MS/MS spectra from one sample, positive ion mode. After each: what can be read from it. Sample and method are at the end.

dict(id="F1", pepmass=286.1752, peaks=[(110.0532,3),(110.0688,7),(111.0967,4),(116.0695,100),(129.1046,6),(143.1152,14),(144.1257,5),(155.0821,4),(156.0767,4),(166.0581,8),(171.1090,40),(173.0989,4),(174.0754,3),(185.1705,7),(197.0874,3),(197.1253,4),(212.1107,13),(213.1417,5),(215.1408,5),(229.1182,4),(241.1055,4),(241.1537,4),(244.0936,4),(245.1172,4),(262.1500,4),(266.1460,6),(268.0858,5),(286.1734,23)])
C13H24N3O4+; most likely C13H23N3O4 as [M+H]+. No structure assigned. RT 0.9 min.
Assigned peaks: 116.0695 C5H10NO2+ | 155.0821 C7H11N2O2+ | 229.1182 C10H17N2O4+ | 241.1537 C12H21N2O3+ | 286.1734 C13H24N3O4+ (precursor)
Structure candidates for C13H23N3O4 [M+H]+, most likely first: Ala-Val-Pro, CC(N)C(=O)NC(C(=O)N1CCCC1C(=O)O)C(C)C: 14% | Gly-Ile-Pro, CCC(C)C(NC(=O)CN)C(=O)N1CCCC1C(=O)O: 14% | Val-Ala-Pro, CC(NC(=O)C(N)C(C)C)C(=O)N1CCCC1C(=O)O: 11% | Gly-Leu-Pro, CC(C)CC(NC(=O)CN)C(=O)N1CCCC1C(=O)O: 9% | CC(C)CC(N)C(=O)NCC(=O)N1CCCC1C(=O)O: 8% | something else: 44%

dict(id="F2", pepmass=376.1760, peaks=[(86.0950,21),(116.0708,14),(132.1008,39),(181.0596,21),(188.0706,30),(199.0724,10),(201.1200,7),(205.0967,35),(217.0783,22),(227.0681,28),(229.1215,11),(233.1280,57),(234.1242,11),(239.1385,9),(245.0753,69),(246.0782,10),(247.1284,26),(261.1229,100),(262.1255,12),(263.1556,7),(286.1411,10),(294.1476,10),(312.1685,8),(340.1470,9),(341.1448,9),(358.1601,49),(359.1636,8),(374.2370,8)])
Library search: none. Ranked ion formulas (unconfirmed): C20H27ClN3O2+ (score 0.10, explains 93%). By mass alone: 116.0708 C5H10NO2+, 86.0950 C5H12N+. Often a marker: 86.0950 (leucine or isoleucine immonium); isomers are possible. RT 1.1 min.

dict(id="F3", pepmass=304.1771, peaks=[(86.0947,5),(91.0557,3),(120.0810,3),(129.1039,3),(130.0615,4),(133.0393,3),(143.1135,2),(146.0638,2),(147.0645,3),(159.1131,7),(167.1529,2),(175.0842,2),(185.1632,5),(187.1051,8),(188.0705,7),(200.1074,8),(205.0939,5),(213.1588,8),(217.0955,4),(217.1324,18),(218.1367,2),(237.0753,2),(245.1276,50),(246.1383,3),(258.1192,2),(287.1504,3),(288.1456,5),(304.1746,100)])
Tentatively N=C(N)NCCCC1NC(=O)C(Cc2ccccc2)NC1=O or a related isomer (C15H21N5O2, [M+H]+). This scan alone may not settle the call. RT 1.1 min.
Assigned peaks: 86.0947 C5H12N+ | 91.0557 C7H7+ | 120.0810 C8H10N+ | 129.1039 C6H13N2O+ | 130.0615 C4H8N3O2+ | 133.0393 C7H5N2O+ | 147.0645 C7H7N4+ | 159.1131 C7H15N2O2+ | 167.1529 C10H19N2+ | 188.0705 C11H10NO2+ | 200.1074 C13H14NO+ | 217.1324 C13H17N2O+ | 245.1276 C14H17N2O2+ | 287.1504 C15H19N4O2+ | 288.1456 C14H18N5O2+ | 304.1746 C15H22N5O2+ (precursor)
Structure candidates for C15H21N5O2 [M+H]+, most likely first: N=C(N)NCCCC1NC(=O)C(Cc2ccccc2)NC1=O: 55% | something else: 45%

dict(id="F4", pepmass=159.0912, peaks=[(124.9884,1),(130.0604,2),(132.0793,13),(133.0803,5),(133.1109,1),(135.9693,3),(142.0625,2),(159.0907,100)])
C10H11N2+; most likely C10H10N2 as [M+H]+. No structure assigned. RT 1.2 min.

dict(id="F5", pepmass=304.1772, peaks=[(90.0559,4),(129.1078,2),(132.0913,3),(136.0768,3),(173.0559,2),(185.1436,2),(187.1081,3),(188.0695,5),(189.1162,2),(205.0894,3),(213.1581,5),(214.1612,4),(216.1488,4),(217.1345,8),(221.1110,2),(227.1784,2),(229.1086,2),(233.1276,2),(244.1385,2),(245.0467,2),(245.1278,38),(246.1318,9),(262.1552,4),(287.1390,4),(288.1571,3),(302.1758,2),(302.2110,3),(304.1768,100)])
Tentatively N=C(N)NCCCC1NC(=O)C(Cc2ccccc2)NC1=O or a related isomer (C15H21N5O2, [M+H]+). This scan alone may not settle the call. RT 1.2 min.
Assigned peaks: 90.0559 C3H8NO2+ | 136.0768 C8H10NO+ | 188.0695 C11H10NO2+ | 216.1488 C13H18N3+ | 217.1345 C13H17N2O+ | 229.1086 C12H13N4O+ | 233.1276 C13H17N2O2+ | 245.1278 C14H17N2O2+ | 262.1552 C14H20N3O2+ | 304.1768 C15H22N5O2+ (precursor)
Structure candidates for C15H21N5O2 [M+H]+, most likely first: N=C(N)NCCCC1NC(=O)C(Cc2ccccc2)NC1=O: 59% | something else: 41%

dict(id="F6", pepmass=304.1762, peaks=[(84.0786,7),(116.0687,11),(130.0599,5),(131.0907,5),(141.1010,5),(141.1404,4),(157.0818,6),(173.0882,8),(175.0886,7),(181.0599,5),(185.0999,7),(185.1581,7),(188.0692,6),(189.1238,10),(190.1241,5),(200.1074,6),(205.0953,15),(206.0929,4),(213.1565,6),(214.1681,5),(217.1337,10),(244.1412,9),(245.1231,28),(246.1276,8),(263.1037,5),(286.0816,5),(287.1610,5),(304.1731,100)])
Best ion formula, uncertain: C15H22N5O2+. This scan alone may not settle the call. RT 1.2 min.

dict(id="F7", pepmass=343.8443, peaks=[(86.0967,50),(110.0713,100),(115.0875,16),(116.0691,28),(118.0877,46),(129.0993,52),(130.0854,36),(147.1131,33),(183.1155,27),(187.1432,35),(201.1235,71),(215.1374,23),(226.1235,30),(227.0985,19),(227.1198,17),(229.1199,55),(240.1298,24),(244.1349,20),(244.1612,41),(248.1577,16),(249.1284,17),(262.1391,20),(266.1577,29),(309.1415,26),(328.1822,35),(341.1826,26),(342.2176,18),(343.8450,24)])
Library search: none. No formula scored well. By mass alone: 118.0877 C5H12NO2+, 116.0691 C5H10NO2+, 115.0875 C5H11N2O+, 86.0967 C5H12N+. Often a marker: 86.0967 (leucine or isoleucine immonium); isomers are possible. RT 1.2 min.

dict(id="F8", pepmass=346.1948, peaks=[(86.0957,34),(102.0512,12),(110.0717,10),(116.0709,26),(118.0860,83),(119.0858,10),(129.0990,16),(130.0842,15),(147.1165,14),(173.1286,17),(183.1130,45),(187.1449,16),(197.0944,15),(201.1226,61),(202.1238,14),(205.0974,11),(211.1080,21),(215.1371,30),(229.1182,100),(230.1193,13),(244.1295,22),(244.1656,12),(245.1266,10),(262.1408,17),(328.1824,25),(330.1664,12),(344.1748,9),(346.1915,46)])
Tentatively Glu-Val-Val, CC(C)C(NC(=O)C(NC(=O)C(N)CCC(=O)O)C(C)C)C(=O)O or a related isomer (C15H27N3O6, [M+H]+). RT 1.2 min.
Assigned peaks: 86.0957 C5H12N+ | 110.0717 C5H8N3+ | 116.0709 C5H10NO2+ | 118.0860 C5H12NO2+ | 119.0858 C9H11+ | 130.0842 C6H12NO2+ | 147.1165 C11H15+ | 173.1286 C8H17N2O2+ | 183.1130 C9H15N2O2+ | 187.1449 C9H19N2O2+ | 201.1226 C9H17N2O3+ | 211.1080 C10H15N2O3+ | 215.1371 C10H19N2O3+ | 229.1182 C10H17N2O4+ | 244.1295 C10H18N3O4+ | 244.1656 C11H22N3O3+ | 245.1266 C14H17N2O2+ | 328.1824 C15H26N3O5+ | 330.1664 C14H24N3O6+
Structure candidates for C15H27N3O6 [M+H]+, most likely first: Glu-Val-Val, CC(C)C(NC(=O)C(NC(=O)C(N)CCC(=O)O)C(C)C)C(=O)O: 36% | something else: 64%

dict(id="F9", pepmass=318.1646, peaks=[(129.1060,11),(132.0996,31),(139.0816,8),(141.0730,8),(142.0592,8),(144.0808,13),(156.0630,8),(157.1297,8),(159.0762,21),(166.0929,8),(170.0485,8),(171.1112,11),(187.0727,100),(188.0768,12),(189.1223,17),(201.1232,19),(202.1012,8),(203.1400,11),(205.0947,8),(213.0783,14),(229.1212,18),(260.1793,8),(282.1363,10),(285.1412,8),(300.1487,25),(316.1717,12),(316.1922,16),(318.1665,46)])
Best ion formula, uncertain: C13H24N3O6+. This scan alone may not settle the call. RT 1.2 min.
Assigned peaks: 142.0592 C5H8N3O2+ | 144.0808 C10H10N+ | 159.0762 C6H11N2O3+ | 171.1112 C8H15N2O2+ | 187.0727 C7H11N2O4+ | 189.1223 C8H17N2O3+ | 201.1232 C9H17N2O3+ | 203.1400 C9H19N2O3+ | 318.1665 C13H24N3O6+ (precursor)
Structure candidates for C13H23N3O6 [M+H]+, most likely first: Glu-Gly-Ile, CCC(C)C(NC(=O)CNC(=O)C(N)CCC(=O)O)C(=O)O: 12% | Glu-Gly-Leu, CC(C)CC(NC(=O)CNC(=O)C(N)CCC(=O)O)C(=O)O: 4% | something else: 84%

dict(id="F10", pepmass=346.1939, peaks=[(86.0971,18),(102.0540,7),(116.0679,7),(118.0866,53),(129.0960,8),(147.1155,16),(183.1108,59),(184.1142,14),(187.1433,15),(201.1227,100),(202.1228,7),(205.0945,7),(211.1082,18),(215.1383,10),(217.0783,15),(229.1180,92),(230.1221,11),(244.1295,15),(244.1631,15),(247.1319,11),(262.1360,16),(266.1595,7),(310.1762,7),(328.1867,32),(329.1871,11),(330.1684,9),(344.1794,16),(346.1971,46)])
Tentatively Glu-Val-Val, CC(C)C(NC(=O)C(NC(=O)C(N)CCC(=O)O)C(C)C)C(=O)O or a related isomer (C15H27N3O6, [M+H]+). RT 1.2 min.
Assigned peaks: 86.0971 C5H12N+ | 102.0540 C4H8NO2+ | 118.0866 C5H12NO2+ | 147.1155 C11H15+ | 183.1108 C9H15N2O2+ | 187.1433 C9H19N2O2+ | 201.1227 C9H17N2O3+ | 202.1228 C13H16NO+ | 211.1082 C10H15N2O3+ | 215.1383 C10H19N2O3+ | 229.1180 C10H17N2O4+ | 244.1295 C10H18N3O4+ | 244.1631 C11H22N3O3+ | 266.1595 C11H24NO6+ | 310.1762 C15H24N3O4+ | 328.1867 C15H26N3O5+ | 330.1684 C14H24N3O6+ | 346.1971 C15H28N3O6+ (precursor)
Structure candidates for C15H27N3O6 [M+H]+, most likely first: Glu-Val-Val, CC(C)C(NC(=O)C(NC(=O)C(N)CCC(=O)O)C(C)C)C(=O)O: 36% | something else: 64%

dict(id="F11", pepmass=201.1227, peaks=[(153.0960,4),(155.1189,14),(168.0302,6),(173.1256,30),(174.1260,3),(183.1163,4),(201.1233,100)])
Best ion formula, uncertain: C9H17N2O3+. Possibly formed in the source. RT 1.3 min.

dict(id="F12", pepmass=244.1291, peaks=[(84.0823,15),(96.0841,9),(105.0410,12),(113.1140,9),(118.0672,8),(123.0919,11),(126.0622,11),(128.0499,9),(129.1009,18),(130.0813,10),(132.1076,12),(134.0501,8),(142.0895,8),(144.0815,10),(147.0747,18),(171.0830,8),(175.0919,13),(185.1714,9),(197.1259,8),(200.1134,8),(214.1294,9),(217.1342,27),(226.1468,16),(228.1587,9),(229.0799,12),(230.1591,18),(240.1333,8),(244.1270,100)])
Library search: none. No formula scored well. By mass alone: 147.0747 C5H11N2O3+, 84.0823 C5H10N+. Often a marker: 84.0823 (lysine or pipecolate immonium); isomers are possible. RT 1.3 min.

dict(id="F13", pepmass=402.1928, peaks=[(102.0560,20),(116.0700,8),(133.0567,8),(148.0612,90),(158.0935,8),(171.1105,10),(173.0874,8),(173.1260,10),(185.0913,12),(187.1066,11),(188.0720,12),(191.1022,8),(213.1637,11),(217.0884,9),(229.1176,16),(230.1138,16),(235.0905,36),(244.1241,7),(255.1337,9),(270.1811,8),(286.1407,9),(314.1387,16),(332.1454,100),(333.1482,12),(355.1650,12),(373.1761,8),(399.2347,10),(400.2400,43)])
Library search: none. No formula scored well. By mass alone: 116.0700 C5H10NO2+, 102.0560 C4H8NO2+. RT 1.3 min.

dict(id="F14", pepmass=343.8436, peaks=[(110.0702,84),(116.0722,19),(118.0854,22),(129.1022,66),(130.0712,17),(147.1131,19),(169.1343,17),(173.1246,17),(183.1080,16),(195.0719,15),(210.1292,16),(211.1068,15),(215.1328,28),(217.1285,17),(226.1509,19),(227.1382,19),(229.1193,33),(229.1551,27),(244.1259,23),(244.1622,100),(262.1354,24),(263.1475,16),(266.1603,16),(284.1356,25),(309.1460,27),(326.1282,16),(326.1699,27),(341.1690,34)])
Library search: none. No formula scored well. By mass alone: 118.0854 C5H12NO2+, 116.0722 C5H10NO2+. RT 1.4 min.

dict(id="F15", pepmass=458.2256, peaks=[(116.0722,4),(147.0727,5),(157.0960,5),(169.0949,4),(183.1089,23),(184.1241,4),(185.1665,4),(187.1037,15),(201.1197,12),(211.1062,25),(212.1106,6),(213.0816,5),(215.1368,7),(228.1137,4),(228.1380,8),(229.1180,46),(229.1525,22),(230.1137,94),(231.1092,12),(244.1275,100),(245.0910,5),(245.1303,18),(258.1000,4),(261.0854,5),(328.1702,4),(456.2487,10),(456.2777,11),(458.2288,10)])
C19H32N5O8+; most likely C19H31N5O8 as [M+H]+. No structure assigned. RT 1.4 min.
Assigned peaks: 116.0722 C5H10NO2+ | 157.0960 C7H13N2O2+ | 183.1089 C4H15N4O4+ | 185.1665 C10H21N2O+ | 211.1062 C10H15N2O3+ | 213.0816 C4H13N4O6+ | 228.1137 C13H14N3O+ | 228.1380 C15H18NO+ | 229.1180 C10H17N2O4+ | 229.1525 C11H21N2O3+ | 230.1137 C9H16N3O4+ | 231.1092 C8H15N4O4+ | 245.0910 C13H13N2O3+ | 261.0854 C8H13N4O6+ | 458.2288 C19H32N5O8+ (precursor)
Structure candidates for C19H31N5O8 [M+H]+, most likely first: CC(C)C(NC(=O)C(N)CCC(=O)O)C(=O)N1CCCC1C(=O)NC(CC(N)=O)C(=O)O (in silico): 16% | something else: 84%

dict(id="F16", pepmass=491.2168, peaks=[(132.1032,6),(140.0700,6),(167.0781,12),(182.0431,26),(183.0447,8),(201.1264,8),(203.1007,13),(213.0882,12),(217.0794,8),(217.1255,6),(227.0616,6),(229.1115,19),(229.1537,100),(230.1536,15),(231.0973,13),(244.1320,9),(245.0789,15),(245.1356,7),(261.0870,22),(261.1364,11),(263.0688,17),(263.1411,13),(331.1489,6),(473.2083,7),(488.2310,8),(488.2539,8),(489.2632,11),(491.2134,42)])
C20H35N4O8S+; most likely C20H34N4O8S as [M+H]+. No structure assigned. Class: Polypeptides. This scan alone may not settle the call. RT 1.5 min.
Assigned peaks: 132.1032 C6H14NO2+ | 140.0700 C7H10NO2+ | 201.1264 C14H17O+ | 203.1007 C8H15N2O4+ | 217.1255 C11H21O2S+ | 229.1537 C11H21N2O3+ | 230.1536 C15H20NO+ | 244.1320 C15H18NO2+ | 473.2083 C20H33N4O7S+ | 491.2134 C20H35N4O8S+ (precursor)

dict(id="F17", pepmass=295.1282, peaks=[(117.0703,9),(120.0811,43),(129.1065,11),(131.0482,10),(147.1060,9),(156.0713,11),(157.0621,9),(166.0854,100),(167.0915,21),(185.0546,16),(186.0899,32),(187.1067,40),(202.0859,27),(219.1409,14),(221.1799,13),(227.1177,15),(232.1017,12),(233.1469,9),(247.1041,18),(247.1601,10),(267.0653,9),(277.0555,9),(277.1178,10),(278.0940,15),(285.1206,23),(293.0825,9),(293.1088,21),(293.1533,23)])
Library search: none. No formula scored well. Losses from the precursor: C5H7NO3 to 166.0854. RT 1.5 min.

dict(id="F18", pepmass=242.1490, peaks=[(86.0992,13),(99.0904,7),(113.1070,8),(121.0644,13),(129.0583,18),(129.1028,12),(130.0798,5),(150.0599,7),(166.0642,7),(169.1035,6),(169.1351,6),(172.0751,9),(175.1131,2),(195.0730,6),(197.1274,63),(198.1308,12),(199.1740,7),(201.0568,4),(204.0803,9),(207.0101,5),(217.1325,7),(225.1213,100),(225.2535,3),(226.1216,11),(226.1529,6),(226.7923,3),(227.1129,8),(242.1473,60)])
Best ion formula, uncertain: C11H20N3O3+. This scan alone may not settle the call. RT 1.5 min.
Assigned peaks: 99.0904 C5H11N2+ | 113.1070 C6H13N2+ | 121.0644 C8H9O+ | 129.1028 C6H13N2O+ | 169.1351 C9H17N2O+ | 197.1274 C10H17N2O2+ | 225.1213 C11H17N2O3+ | 242.1473 C11H20N3O3+ (precursor)

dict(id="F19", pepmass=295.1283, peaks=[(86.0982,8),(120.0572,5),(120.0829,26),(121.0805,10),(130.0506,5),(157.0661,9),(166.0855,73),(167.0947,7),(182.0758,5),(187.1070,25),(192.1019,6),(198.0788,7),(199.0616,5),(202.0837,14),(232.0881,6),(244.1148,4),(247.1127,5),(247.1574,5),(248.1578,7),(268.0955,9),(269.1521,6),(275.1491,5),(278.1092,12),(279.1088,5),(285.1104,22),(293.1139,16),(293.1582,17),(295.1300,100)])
Tentatively Glutamylphenylalanine, NC(CCC(=O)NC(Cc1ccccc1)C(=O)O)C(=O)O or a related isomer (C14H18N2O5, [M+H]+). RT 1.5 min.
Assigned peaks: 86.0982 C5H12N+ | 130.0506 C5H8NO3+ | 157.0661 C11H9O+ | 166.0855 C9H12NO2+ | 187.1070 C8H15N2O3+ | 192.1019 C11H14NO2+ | 199.0616 C9H11O5+ | 295.1300 C14H19N2O5+ (precursor)
Structure candidates for C14H18N2O5 [M+H]+, most likely first: Glutamylphenylalanine, NC(CCC(=O)NC(Cc1ccccc1)C(=O)O)C(=O)O: 45% | CC(=O)NC(CO)C(=O)NC(Cc1ccccc1)C(=O)O: 5% | Gaburedin A, O=C(O)CCCNC(=O)NC(Cc1ccccc1)C(=O)O: 4% | something else: 46%

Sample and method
Organism or sample type: Staphylococcus epidermidis
Instrument: maXis
Run details: extract: methanol; material: bacterial culture supernatant extract; setting: healthy human skin isolate; medium: Tryptic Soy Broth
Dataset: Staphylococcus healthy skin isolates
